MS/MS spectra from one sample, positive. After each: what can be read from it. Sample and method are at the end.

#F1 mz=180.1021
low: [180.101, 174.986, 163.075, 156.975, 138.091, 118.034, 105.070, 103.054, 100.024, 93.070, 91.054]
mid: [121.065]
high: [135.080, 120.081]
Likely Methyl l-phenylalaninate, COC(=O)C(N)Cc1ccccc1 (C10H13NO2, [M+H]+). Retention 103 s.
Peaks: 180.101 = C10H14NO2+ (precursor); 135.080 = C9H11O+; 121.065 = C8H9O+; 120.081 = C8H10N+ phenylalanine immonium
Chance of each structure for C10H13NO2 [M+H]+: Methyl l-phenylalaninate, COC(=O)C(N)Cc1ccccc1, p=0.78; other, p=0.22

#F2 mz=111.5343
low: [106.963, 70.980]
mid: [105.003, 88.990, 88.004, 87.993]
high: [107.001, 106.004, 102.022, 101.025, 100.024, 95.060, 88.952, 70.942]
Not annotated. Retention 109 s.

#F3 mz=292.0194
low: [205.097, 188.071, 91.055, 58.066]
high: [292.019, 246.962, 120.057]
Best ion formula, uncertain: C11H11BrN5+. Another ion of the same compound would help confirm this. Retention 109 s.
Peaks: 292.019 = C11H11BrN5+ (precursor); 246.962 = C9H4BrN4+

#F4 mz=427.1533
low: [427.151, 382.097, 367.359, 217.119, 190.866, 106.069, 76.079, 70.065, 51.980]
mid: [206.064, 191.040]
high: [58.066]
Best ion formula, uncertain: C19H27N2O7S+. Retention 109 s.
Peaks: 427.151 = C19H27N2O7S+ (precursor); 217.119 = C9H17N2O4+; 206.064 = C11H12NOS+; 191.040 = C10H9NOS+•; 106.069 = C4H12NS+; 70.065 = C4H8N+; 58.066 = C3H8N+

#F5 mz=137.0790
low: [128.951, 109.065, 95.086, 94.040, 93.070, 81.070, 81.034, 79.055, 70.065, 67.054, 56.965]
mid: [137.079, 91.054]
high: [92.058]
Composition C8H10NO+; not identified further. What was isolated is the M+1 isotope of that ion. Retention 111 s.

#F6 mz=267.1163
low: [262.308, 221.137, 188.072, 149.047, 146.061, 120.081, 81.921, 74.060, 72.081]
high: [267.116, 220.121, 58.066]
Candidate ion formulas, none certain: C13H19N2O2S+ 0.86. Top candidate: [M+H]+ of C13H18N2O2S. If C13H19N2O2S+: main product ions: 120.081 C8H10N+, 72.081 C4H10N+, 58.066 C3H8N+. Retention 113 s.

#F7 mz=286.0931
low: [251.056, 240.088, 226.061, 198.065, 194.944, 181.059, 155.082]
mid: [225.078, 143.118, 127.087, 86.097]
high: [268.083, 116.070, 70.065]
Best ion formula, uncertain: C13H12N5O3+. Retention 115 s.

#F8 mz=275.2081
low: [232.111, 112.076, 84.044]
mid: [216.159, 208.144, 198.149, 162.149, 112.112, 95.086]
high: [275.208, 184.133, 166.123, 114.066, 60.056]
Small ions: 166.123 C10H16NO+, 162.149 C8H20NO2+, 114.066 C4H8N3O+, 112.112 C7H14N+, 112.076 C6H10NO+, 95.086 C7H11+, 84.044 C4H6NO+. Candidate ion formulas, none certain: C12H27N4O3+ 0.39. Retention 117 s.

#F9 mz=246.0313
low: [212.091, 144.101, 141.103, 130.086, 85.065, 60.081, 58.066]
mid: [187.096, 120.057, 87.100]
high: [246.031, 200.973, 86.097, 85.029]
Mass differences fit C2H7N to 200.973. Retention 117 s.

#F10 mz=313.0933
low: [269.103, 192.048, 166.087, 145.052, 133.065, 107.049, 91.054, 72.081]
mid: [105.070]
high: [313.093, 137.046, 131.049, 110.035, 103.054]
Candidate ion formulas, none certain: C15H13N4O4+ 0.61. Top candidate: [M+H]+ of C15H12N4O4. If C15H13N4O4+: fragments: 269.103 C14H13N4O2+, 137.046 C5H5N4O+, 133.065 C9H9O+, 131.049 C9H7O+, 110.035 C4H4N3O+, 107.049 C7H7O+, 105.070 C8H9+, 103.054 C8H7+, 91.054 C7H7+. Retention 132 s.

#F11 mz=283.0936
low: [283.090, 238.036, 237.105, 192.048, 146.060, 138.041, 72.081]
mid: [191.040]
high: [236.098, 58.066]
Candidate ion formulas, none certain: C13H19N2OS2+ 0.65. Top candidate: [M+H]+ of C13H18N2OS2. If C13H19N2OS2+: main product ions: 192.048 C10H10NOS+, 58.066 C3H8N+. Retention 135 s.

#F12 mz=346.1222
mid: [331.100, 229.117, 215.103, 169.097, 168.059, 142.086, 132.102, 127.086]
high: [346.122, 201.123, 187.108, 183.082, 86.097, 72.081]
Candidate ion formulas, none certain: C17H20N3O3S+ 0.75. Top candidate: [M+H]+ of C17H19N3O3S. If C17H20N3O3S+: fragment formulas: 187.108 C8H15N2O3+, 169.097 C8H13N2O2+, 168.059 C7H10N3S+, 142.086 C7H12NO2+, 132.102 C6H14NO2+, 127.086 C6H11N2O+, 86.097 C5H12N+, 72.081 C4H10N+. Retention 143 s.

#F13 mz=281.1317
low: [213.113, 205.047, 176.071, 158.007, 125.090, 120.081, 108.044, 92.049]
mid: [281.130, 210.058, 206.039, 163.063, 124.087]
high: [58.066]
Best ion formula, uncertain: C14H21N2O2S+. Retention 143 s.
Peaks: 281.130 = C14H21N2O2S+ (precursor); 210.058 = C10H12NO2S+; 206.039 = C11H10O2S+•; 163.063 = C9H9NO2+•; 108.044 = C6H6NO+; 58.066 = C3H8N+

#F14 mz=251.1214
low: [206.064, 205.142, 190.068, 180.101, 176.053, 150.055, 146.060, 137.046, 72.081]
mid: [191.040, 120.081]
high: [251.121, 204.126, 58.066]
Candidate ion formulas, none certain: C13H19N2OS+ 0.65. Top candidate: [M+H]+ of C13H18N2OS. If C13H19N2OS+: peaks explained: 206.064 C11H12NOS+, 120.081 C8H10N+, 72.081 C4H10N+, 58.066 C3H8N+. Retention 148 s.

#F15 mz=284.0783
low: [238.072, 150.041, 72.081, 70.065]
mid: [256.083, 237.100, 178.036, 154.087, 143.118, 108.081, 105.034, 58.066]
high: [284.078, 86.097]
Mass differences fit CO to 256.083, CH2O2 to 238.072. Small ions: 154.087 C8H12NO2+, 108.081 C7H10N+, 86.097 C5H12N+, 72.081 C4H10N+, 70.065 C4H8N+, 58.066 C3H8N+. Retention 150 s.

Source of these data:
Source given for the study: environmental samples
Instrument: Q Exactive
Preparation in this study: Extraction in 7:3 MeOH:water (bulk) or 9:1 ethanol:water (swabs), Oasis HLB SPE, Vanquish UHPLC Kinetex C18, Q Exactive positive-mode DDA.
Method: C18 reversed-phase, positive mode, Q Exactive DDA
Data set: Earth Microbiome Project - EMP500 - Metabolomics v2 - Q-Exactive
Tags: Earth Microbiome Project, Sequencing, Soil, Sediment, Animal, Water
